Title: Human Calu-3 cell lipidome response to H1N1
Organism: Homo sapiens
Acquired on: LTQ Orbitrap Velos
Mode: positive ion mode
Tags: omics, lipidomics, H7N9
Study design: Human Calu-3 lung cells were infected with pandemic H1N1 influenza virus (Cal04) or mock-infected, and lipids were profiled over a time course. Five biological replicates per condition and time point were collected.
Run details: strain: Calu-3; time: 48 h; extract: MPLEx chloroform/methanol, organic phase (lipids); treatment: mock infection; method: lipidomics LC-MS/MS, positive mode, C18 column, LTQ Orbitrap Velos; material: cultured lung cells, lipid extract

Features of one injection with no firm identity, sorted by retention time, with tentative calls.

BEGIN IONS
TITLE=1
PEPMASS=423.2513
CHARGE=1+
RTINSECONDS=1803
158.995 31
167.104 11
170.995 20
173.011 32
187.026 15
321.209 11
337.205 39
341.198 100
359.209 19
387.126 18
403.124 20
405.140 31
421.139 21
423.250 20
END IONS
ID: No confident formula. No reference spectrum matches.

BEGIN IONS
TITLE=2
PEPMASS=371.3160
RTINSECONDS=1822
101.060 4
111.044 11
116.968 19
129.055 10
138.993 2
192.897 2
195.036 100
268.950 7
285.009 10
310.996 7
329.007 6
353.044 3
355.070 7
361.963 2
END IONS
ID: Composition C22H43O4+; not identified further. Much of the strong signal is not assigned to this ion.

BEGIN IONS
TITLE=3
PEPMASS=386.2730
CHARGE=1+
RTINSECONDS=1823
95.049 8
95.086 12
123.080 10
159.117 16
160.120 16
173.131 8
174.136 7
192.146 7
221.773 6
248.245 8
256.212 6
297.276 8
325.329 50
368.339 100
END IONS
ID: By mass alone: 159.117 C12H15+, 95.086 C7H11+, 95.049 C6H7O+. No confident formula. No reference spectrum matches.

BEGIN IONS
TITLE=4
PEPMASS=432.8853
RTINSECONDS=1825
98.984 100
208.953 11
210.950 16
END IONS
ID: Reads as inorganic or metal-containing ion. (p = 0.80)

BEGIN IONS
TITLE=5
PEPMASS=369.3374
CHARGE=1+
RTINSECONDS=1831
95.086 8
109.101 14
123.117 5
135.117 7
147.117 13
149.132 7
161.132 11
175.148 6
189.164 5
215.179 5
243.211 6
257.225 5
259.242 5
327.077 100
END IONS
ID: By mass alone: 161.132 C12H17+, 149.132 C11H17+, 147.117 C11H15+, 135.117 C10H15+, 123.117 C9H15+, 109.101 C8H13+, 95.086 C7H11+. No confident formula. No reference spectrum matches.

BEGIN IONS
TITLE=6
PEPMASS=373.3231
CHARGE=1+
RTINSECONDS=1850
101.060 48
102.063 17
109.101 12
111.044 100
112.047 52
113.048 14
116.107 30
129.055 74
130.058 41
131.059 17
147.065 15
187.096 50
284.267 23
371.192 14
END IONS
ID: By mass alone: 129.055 C6H9O3+, 116.107 C6H14NO+, 111.044 C6H7O2+, 109.101 C8H13+, 101.060 C5H9O2+. No confident formula. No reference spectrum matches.

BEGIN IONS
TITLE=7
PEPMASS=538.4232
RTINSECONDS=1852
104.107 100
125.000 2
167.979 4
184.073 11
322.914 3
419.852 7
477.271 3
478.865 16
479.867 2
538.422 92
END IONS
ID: Formula candidates: C28H61NO6P+, score 0.60. Top candidate: [M+H]+ of C28H60NO6P. If C28H61NO6P+: assigned ions: 184.073 C5H15NO4P+, 104.107 C5H14NO+. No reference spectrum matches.

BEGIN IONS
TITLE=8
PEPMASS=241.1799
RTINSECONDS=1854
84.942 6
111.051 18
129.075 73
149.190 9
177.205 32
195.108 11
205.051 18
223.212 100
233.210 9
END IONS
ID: Tentative composition C14H25O3+. A better scan would help confirm this. Much of the strong signal is not assigned to this ion.

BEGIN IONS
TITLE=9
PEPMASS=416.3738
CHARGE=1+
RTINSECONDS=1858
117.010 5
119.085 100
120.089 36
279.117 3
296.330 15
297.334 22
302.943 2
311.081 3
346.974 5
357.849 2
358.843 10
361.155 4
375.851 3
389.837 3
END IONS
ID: Tentative composition C24H50NO4+. (p = 0.70).
Possible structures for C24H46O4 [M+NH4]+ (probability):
  Dilauroyl peroxide, CCCCCCCCCCCC(=O)OOC(=O)CCCCCCCCCCC 13%
  none of these 87%
Peaks:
  119.085: C9H11+
  296.330: C20H42N+

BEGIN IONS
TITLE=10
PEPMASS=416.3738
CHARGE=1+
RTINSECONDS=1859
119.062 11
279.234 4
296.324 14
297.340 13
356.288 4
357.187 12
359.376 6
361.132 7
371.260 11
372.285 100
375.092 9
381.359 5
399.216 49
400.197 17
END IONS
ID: Tentative composition C24H50NO4+. A better scan would help confirm this. Much of the strong signal is not assigned to this ion.

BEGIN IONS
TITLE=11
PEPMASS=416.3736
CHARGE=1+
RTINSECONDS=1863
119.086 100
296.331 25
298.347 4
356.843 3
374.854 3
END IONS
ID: Tentative composition C24H50NO4+. A better scan would help confirm this. (p = 0.69).
Peaks:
  119.086: C9H11+
  296.331: C20H42N+

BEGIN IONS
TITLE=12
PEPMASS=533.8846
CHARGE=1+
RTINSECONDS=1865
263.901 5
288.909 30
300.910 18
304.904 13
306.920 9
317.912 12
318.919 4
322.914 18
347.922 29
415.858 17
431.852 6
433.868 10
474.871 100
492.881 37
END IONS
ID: Reads as inorganic or metal-containing ion. (p = 0.80)

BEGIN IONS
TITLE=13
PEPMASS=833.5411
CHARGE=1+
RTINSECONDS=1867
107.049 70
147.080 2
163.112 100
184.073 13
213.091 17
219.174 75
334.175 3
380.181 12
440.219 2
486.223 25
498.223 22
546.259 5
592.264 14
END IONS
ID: By mass alone: 163.112 C11H15O+, 107.049 C7H7O+. No confident formula. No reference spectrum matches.

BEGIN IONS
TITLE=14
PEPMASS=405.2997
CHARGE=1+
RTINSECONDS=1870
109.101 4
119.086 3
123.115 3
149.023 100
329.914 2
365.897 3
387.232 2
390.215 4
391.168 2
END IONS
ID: Composition C25H41O4+; not identified further. A better scan would help confirm this. (p = 0.92).
Peaks:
  149.023: C8H5O3+

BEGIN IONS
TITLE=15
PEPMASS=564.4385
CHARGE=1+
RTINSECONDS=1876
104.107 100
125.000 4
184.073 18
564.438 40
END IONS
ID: Likely the lipid LPC O-22:1 (C30H62NO6P, [M+H]+). (p = 0.80).
Peaks:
  104.107: C5H14NO+
  184.073: C5H15NO4P+
  564.438: C30H63NO6P+ (precursor)

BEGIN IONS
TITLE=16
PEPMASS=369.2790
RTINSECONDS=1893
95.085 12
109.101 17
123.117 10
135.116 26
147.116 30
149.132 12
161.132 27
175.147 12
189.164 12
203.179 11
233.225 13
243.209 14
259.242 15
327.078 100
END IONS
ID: By mass alone: 161.132 C12H17+, 149.132 C11H17+, 147.116 C11H15+, 135.116 C10H15+, 123.117 C9H15+, 109.101 C8H13+, 95.085 C7H11+. No confident formula. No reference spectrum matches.

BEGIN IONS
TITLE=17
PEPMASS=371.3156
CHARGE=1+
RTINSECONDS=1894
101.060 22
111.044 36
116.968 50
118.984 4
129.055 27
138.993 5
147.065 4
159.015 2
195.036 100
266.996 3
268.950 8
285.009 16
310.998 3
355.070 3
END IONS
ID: Composition C22H43O4+; not identified further. Much of the strong signal is not assigned to this ion.

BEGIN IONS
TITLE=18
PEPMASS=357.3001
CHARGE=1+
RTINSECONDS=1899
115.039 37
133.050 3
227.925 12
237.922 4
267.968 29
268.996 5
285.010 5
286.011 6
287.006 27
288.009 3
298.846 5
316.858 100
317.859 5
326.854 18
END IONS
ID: Tentative composition C21H41O4+. Much of the strong signal is not assigned to this ion.

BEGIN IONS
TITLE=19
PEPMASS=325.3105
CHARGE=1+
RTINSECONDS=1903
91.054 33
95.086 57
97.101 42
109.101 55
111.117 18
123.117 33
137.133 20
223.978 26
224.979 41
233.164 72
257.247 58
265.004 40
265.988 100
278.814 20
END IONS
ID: By mass alone: 137.133 C10H17+, 123.117 C9H15+, 111.117 C8H15+, 109.101 C8H13+, 97.101 C7H13+, 95.086 C7H11+, 91.054 C7H7+. Often a marker: 91.054 (benzyl or tropylium); isomers are possible. No confident formula. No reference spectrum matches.

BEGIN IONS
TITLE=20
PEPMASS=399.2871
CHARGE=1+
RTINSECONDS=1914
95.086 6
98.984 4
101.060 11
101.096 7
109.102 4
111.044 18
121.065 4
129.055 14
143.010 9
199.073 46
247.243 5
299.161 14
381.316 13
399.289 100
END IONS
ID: By mass alone: 129.055 C6H9O3+, 121.065 C8H9O+, 111.044 C6H7O2+, 109.102 C8H13+, 101.096 C6H13O+, 101.060 C5H9O2+, 95.086 C7H11+. Formula candidates: C24H40NaO3+, score 0.36. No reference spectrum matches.

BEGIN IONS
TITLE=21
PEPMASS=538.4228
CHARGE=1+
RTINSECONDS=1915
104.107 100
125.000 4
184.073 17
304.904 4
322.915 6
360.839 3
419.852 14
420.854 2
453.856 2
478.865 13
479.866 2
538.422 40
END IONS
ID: By mass alone: 104.107 C5H14NO+. Often a marker: 104.107 (choline); isomers are possible. Formula candidates: C28H61NO6P+, score 0.43. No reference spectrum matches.

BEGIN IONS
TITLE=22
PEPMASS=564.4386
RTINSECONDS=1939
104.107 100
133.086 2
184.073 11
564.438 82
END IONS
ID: Ion C30H63NO6P+, likely [M+H]+ of C30H62NO6P; structure open. Class: Glycerophospholipids. (p = 0.93).
Peaks:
  104.107: C5H14NO+
  184.073: C5H15NO4P+
  564.438: C30H63NO6P+ (precursor)

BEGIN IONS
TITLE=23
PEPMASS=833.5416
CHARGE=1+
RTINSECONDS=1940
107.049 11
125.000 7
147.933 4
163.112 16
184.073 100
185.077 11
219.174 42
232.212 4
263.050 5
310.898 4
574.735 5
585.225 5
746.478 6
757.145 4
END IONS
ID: By mass alone: 163.112 C11H15O+, 107.049 C7H7O+. No confident formula. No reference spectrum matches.

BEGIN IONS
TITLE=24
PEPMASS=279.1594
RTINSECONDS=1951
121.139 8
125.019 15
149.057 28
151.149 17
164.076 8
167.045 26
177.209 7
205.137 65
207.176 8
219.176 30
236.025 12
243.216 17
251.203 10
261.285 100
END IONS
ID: Composition C16H23O4+; not identified further. A better scan would help confirm this.

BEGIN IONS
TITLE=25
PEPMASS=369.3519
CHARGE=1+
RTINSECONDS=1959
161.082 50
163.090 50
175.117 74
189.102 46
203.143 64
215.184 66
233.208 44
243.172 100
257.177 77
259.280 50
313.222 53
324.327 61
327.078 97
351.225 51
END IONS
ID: Composition C27H45+; not identified further. A better scan would help confirm this. Much of the strong signal is not assigned to this ion.

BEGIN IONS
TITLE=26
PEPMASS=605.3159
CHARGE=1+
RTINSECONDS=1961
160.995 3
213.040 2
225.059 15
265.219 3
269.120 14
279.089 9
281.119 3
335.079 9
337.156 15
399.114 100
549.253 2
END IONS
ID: Tentative composition C33H51O6P2+. A better scan would help confirm this.

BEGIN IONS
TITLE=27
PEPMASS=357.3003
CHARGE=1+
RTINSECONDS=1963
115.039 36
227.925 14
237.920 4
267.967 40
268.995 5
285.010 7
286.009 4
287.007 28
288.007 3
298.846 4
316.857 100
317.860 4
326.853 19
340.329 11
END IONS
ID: Tentative composition C21H41O4+. Much of the strong signal is not assigned to this ion.

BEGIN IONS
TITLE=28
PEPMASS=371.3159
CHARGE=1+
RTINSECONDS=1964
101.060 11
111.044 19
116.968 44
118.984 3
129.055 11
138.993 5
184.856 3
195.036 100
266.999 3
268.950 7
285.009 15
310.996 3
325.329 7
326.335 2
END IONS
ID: Composition C22H43O4+; not identified further. Much of the strong signal is not assigned to this ion.

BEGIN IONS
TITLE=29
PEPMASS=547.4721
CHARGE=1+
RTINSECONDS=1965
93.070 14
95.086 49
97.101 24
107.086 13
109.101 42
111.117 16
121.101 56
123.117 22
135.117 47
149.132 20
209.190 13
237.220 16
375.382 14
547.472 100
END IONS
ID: Ion C35H63O4+, likely [M+H-H2O]+ of C35H64O5; structure open. Class: Glycerolipids. (p = 0.90).
Peaks:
  93.070: C7H9+
  95.086: C7H11+
  97.101: C7H13+
  107.086: C8H11+
  109.101: C8H13+
  111.117: C8H15+
  121.101: C9H13+
  123.117: C9H15+
  135.117: C10H15+
  149.132: C11H17+
  209.190: C14H25O+
  237.220: C16H29O+
  547.472: C35H63O4+ (precursor)
